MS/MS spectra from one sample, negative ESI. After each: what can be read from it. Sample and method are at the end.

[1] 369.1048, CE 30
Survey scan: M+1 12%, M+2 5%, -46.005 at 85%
61.9884|18 / 71.0138|14 <C3H3O2-> / 73.0293|9 <C3H5O2-> / 97.1190|7 / 101.0243|19 <C4H5O3->
113.0247|25 <C5H5O3-> / 125.0249|9 <C6H5O3-> / 129.0197|9 <C5H5O4-> / 143.0351|100 <C6H7O4-> / 151.0264|27
159.0303|24 <C6H7O5-> / 161.0457|14 <C6H9O5-> / 263.0771|7 <C10H15O8-> / 305.0886|76 <C12H17O9- (loss of CH2O2 + H2O)> / 351.0937|37 <C13H19O11- (loss of H2O)>
358.0206|6
Interpretation: Ion formula probably C13H21O12-. (p = 0.84). It comes off at 1.3 min.

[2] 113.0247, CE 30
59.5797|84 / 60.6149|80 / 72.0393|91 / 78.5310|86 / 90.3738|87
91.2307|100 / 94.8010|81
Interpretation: Ion formula C5H5O3-; adduct and structure open. This scan alone may not settle the call. Much of the strong signal is not assigned to this ion. The spectrum may be mixed. It comes off at 1.1 min.

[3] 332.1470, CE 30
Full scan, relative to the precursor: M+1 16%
59.0139|14 <C2H3O2-> / 61.9882|7 / 68.9974|12 <C3HO2-> / 74.0249|5 <C2H4NO2-> / 74.9429|4
87.0089|46 <C3H3O3-> / 102.0563|14 <C4H8NO2-> / 120.8418|5 / 128.0355|58 <C5H6NO3-> / 135.8336|5
146.0464|20 <C5H8NO4-> / 155.0832|10 <C7H11N2O2-> / 157.1350|7 <C8H17N2O-> / 172.1094|6 <C7H14N3O2-> / 173.0945|9
176.1932|5 / 203.1043|19 <C8H15N2O4-> / 208.9885|4 / 258.1469|9 / 272.0785|7 <C11H14NO7- (loss of C2H8N2)>
290.0892|30 / 324.8198|5 / 332.1476|100 <C13H22N3O7- (precursor)>
Interpretation: Ion formula C13H22N3O7-; adduct and structure open. Likely class: Polypeptides. This scan alone may not settle the call. (p = 0.97). It comes off at 1.4 min.

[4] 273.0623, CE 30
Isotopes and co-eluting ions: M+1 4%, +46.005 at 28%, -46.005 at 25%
59.0139|5 <C2H3O2-> / 69.0582|12 / 71.0138|6 <C3H3O2-> / 72.9934|4 / 73.0295|4 <C3H5O2->
74.0249|5 / 87.0086|5 <C3H3O3-> / 89.0243|5 <C3H5O3-> / 95.0503|5 <C6H7O-> / 97.0296|4 <C5H5O2->
99.0092|10 <C4H3O3-> / 115.0036|4 <C4H3O4-> / 117.0196|4 <C4H5O4-> / 125.0245|100 <C6H5O3-> / 128.0353|73
129.0198|10 <C5H5O4-> / 139.0410|6 <C7H7O3-> / 155.0354|6 <C7H7O4-> / 173.0936|10 / 181.0514|5 <C9H9O4- (loss of C2H4O4)>
183.0302|12 <C8H7O5- (loss of C3H6O3)> / 200.0566|10 / 213.0411|27 <C9H9O6- (loss of C2H4O2)> / 227.0685|6 / 229.9589|5
230.0672|7 / 230.1149|5 / 237.0416|6 <C11H9O6- (loss of 2 H2O)> / 238.0726|4 / 256.0856|6
273.0618|78 <C11H13O8- (precursor)>
Interpretation: Ion formula probably C11H13O8-. Another ion of the same compound would help confirm this. (p = 0.61). It comes off at 1.3 min.

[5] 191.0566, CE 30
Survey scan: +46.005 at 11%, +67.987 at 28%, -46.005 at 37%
71.0503|15 <C4H7O-> / 85.0295|30 <C4H5O2-> / 87.0089|38 <C3H3O3-> / 101.0246|23 <C4H5O3- (loss of C3H6O3)> / 102.9489|100
111.0089|70 <C5H3O3- (loss of C2H8O3)> / 111.0453|15 <C6H7O2- (loss of CH4O4)> / 113.0250|12 <C5H5O3- (loss of C2H6O3)> / 117.0193|12 <C4H5O4- (loss of C3H6O2)> / 129.0195|29 <C5H5O4- (loss of C2H6O2)>
129.0559|39 <C6H9O3- (loss of CH2O3)> / 130.9397|7 / 131.0355|44 <C5H7O4- (loss of C2H4O2)> / 146.9388|29 / 173.0457|51 <C7H9O5- (loss of H2O)>
191.0567|88 <C7H11O6- (precursor)>
Interpretation: Ion formula C7H11O6-; adduct and structure open. (p = 1.00). It comes off at 1.4 min.

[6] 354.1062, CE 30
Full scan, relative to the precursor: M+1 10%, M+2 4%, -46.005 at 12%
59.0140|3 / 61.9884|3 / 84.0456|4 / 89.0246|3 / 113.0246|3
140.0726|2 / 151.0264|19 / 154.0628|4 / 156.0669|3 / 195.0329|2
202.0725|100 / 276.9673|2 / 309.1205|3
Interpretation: Mass differences fit C8H13NO5 to 151.0264. No formula scored well. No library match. It comes off at 1.3 min.

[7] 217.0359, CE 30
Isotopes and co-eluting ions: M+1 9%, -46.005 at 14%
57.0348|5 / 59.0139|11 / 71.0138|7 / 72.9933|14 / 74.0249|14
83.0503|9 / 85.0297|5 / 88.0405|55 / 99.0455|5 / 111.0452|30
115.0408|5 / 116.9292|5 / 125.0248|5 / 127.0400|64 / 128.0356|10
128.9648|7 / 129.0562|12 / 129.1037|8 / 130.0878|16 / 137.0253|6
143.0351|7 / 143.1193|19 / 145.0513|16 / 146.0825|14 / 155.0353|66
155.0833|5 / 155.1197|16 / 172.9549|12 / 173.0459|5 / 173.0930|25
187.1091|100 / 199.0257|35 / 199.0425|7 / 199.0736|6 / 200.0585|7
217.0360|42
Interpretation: Ion formula C8H9O7-; adduct and structure open. It comes off at 1.3 min.

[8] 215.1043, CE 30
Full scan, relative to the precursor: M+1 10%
59.0138|5 <C2H3O2-> / 68.0402|8 / 68.0441|6 / 71.0138|4 <C3H3O2-> / 72.9933|5 <C2HO3->
84.0453|7 <C4H6NO-> / 87.0087|4 <C3H3O3-> / 95.0503|6 <C6H7O-> / 96.0453|4 <C5H6NO-> / 99.0451|8 <C5H7O2->
111.0451|7 <C6H7O2-> / 112.0405|4 / 114.0562|83 <C5H8NO2-> / 115.0040|4 / 123.0455|5 <C7H7O2- (loss of C2H8N2O2)>
125.0247|31 <C6H5O3- (loss of C3H10N2O)> / 125.0609|4 <C7H9O2- (loss of C2H6N2O2)> / 126.0560|10 <C6H8NO2- (loss of C3H7NO2)> / 127.0398|5 <C6H7O3- (loss of C3H8N2O)> / 127.0875|5 <C6H11N2O- (loss of C3H4O3)>
128.0357|5 <C5H6NO3- (loss of C4H9NO)> / 139.0402|24 <C7H7O3- (loss of C2H8N2O)> / 141.0561|5 <C7H9O3- (loss of C2H6N2O)> / 144.0091|4 / 153.0561|19 <C8H9O3- (loss of CH6N2O)>
153.0667|4 <C7H9N2O2- (loss of C2H6O2)> / 154.0512|16 <C7H8NO3- (loss of C2H7NO)> / 155.0355|13 <C7H7O4- (loss of C2H8N2)> / 167.0352|18 / 171.0779|100 <C7H11N2O3- (loss of C2H4O)>
172.0618|6 <C7H10NO4- (loss of C2H5N)> / 185.0452|11 / 197.0456|7 / 198.0414|26 / 201.0105|19
215.1042|97 <C9H15N2O4- (precursor)>
Interpretation: Ion C9H15N2O4-, likely [M-H]- of C9H16N2O4; structure open. Likely class: Carboxylic acids and derivatives. (p = 0.90). It comes off at 1.3 min.
Ranked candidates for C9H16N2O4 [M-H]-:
- H-thr-pro-oh, CC(O)C(N)C(=O)N1CCCC1C(=O)O (20%)
- prolylthreonine, CC(O)C(NC(=O)C1CCCN1)C(=O)O (10%)
- something else (70%)

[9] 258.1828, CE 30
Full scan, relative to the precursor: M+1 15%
59.9726|2 / 71.0140|3 <C3H3O2-> / 72.9932|3 <C2HO3-> / 84.0457|2 <C4H6NO-> / 85.0296|5 <C4H5O2->
88.0407|2 <C3H6NO2-> / 97.0773|3 <C5H9N2-> / 98.0248|2 <C4H4NO2-> / 99.0450|1 / 110.0251|3 <C5H4NO2->
110.0619|2 <C6H8NO-> / 112.0410|1 / 115.0040|4 / 123.0455|4 <C7H7O2-> / 124.0404|6 <C6H6NO2->
127.0519|2 <C5H7N2O2-> / 128.0357|5 <C5H6NO3-> / 129.0391|2 / 130.0874|41 <C6H12NO2-> / 139.0406|2 <C7H7O3->
141.0559|1 / 142.0511|3 <C6H8NO3-> / 144.1145|2 <C6H14N3O-> / 152.0721|4 / 171.1512|2 <C9H19N2O- (loss of C3H5NO2)>
180.0309|2 / 196.0627|5 / 196.1463|4 <C10H18N3O- (loss of C2H6O2)> / 197.1304|5 <C10H17N2O2- (loss of C2H7NO)> / 197.1671|2
214.1586|2 / 214.1931|27 <C11H24N3O- (loss of CO2)> / 240.0520|3 / 240.1366|2 / 241.1200|6
258.1834|100 <C12H24N3O3- (precursor)>
Interpretation: Tentatively H-Lys-Leu-OH, CC(C)CC(NC(=O)C(N)CCCCN)C(=O)O or a related isomer (C12H25N3O3, [M-H]-). (p = 0.58). It comes off at 1.3 min.
Ranked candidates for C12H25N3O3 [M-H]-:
- H-Lys-Leu-OH, CC(C)CC(NC(=O)C(N)CCCCN)C(=O)O (31%)
- Lysyl-Isoleucine, CCC(C)C(NC(=O)C(N)CCCCN)C(=O)O (10%)
- something else (59%)

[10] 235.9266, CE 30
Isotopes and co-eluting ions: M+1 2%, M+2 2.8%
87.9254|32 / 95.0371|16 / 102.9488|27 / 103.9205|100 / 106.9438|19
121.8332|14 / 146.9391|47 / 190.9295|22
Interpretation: Reads as inorganic or metal-containing ion. (p = 0.80). It comes off at 1.2 min.

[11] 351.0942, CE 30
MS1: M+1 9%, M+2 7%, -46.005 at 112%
61.9885|39 / 68.9338|16 / 68.9374|16 / 71.0140|20 <C3H3O2-> / 72.9932|8 <C2HO3->
73.0297|10 <C3H5O2-> / 80.9651|7 / 87.0089|20 <C3H3O3-> / 101.0244|18 <C4H5O3-> / 113.0247|30 <C5H5O3->
129.0196|16 <C5H5O4-> / 143.0352|100 <C6H7O4-> / 151.0260|9 / 152.9309|9 / 159.0304|15 <C6H7O5->
161.0459|17 <C6H9O5-> / 238.1115|9 / 305.0882|59 <C12H17O9- (loss of CH2O2)> / 351.0903|13 <C13H19O11- (precursor)>
Interpretation: Ion formula probably C13H19O11-. (p = 0.82). It comes off at 1.3 min.

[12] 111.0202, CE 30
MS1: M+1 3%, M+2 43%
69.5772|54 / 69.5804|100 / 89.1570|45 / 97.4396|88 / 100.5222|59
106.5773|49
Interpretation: Ion formula probably C4H3N2O2-. Another ion of the same compound would help confirm this. Much of the strong signal is not assigned to this ion. It comes off at 1.4 min.

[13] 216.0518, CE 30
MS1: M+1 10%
70.0300|3 / 71.0139|6 <C3H3O2-> / 72.9933|9 <C2HO3-> / 82.0299|13 <C4H4NO-> / 83.0505|4
84.0456|27 <C4H6NO-> / 85.0297|4 / 87.0088|6 <C3H3O3-> / 88.0405|10 <C3H6NO2-> / 98.0248|3
100.0405|8 <C4H6NO2-> / 110.0612|7 <C6H8NO-> / 111.0454|8 <C6H7O2-> / 112.0408|5 <C5H6NO2-> / 114.0563|4 <C5H8NO2->
115.0040|5 <C4H3O4-> / 115.0598|5 / 126.0562|33 <C6H8NO2- (loss of C2H2O4)> / 127.0401|14 <C6H7O3- (loss of C2H3NO3)> / 128.0355|28 <C5H6NO3- (loss of C3H4O3)>
131.0829|4 / 148.0446|4 / 154.0511|51 <C7H8NO3- (loss of CH2O3)> / 154.0874|3 / 155.0354|20 <C7H7O4- (loss of CH3NO2)>
170.0465|5 <C7H8NO4- (loss of CH2O2)> / 172.0623|30 <C7H10NO4- (loss of CO2)> / 172.0808|8 / 172.0990|4 / 173.0932|14
198.0411|100 <C8H8NO5- (loss of H2O)> / 198.0777|10 / 199.0257|8 <C8H7O6- (loss of NH3)> / 199.0449|4 / 201.0104|57
216.0526|79 <C8H10NO6- (precursor)>
Interpretation: Ion C8H10NO6-, likely [M-H]- of C8H11NO6; structure open. Likely class: Carboxylic acids and derivatives. This scan alone may not settle the call. (p = 0.93). It comes off at 1.3 min.
Ranked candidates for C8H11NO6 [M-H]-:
- 2-(2-oxopropanoylamino)pentanedioic acid, CC(=O)C(=O)NC(CCC(=O)O)C(=O)O (31%)
- something else (69%)

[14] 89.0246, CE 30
59.0139|5 <C2H3O2- (loss of CH2O)> / 60.9932|61 <CHO3- (loss of C2H4)> / 70.0826|2 / 71.0139|4 <C3H3O2- (loss of H2O)> / 87.0088|4
89.0246|100 <C3H5O3- (precursor)>
Interpretation: [M-H]- of C3H6O3; probably Dihydroxyacetone, O=C(CO)CO or a near isomer. (p = 0.72) The spectrum may be mixed. It comes off at 1.2 min.
Ranked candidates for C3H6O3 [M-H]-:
- Dihydroxyacetone, O=C(CO)CO (35%)
- Lactic acid, CC(O)C(=O)O (15%)
- 3-hydroxypropionic acid, O=C(O)CCO (7%)
- something else (43%)

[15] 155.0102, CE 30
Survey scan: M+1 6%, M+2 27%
111.0201|100 <C4H3N2O2- (loss of CO2)> / 114.9520|2
Interpretation: Ion C5H3N2O4-, likely [M-H]- of C5H4N2O4; structure open. (p = 0.98). It comes off at 1.2 min.
Ranked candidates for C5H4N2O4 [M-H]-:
- Orotic acid, O=C(O)c1cc(O)nc(O)n1 (42%)
- 1H-pyrazole-3,5-dicarboxylic acid, O=C(O)c1cc(C(=O)O)[nH]n1 (5%)
- 2,4-dihydroxypyrimidine-5-carboxylic acid, O=C(O)c1c[nH]c(=O)[nH]c1=O (4%)
- something else (49%)

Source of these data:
Mass spectrometer: Thermo Scientific Q Exactive Plus
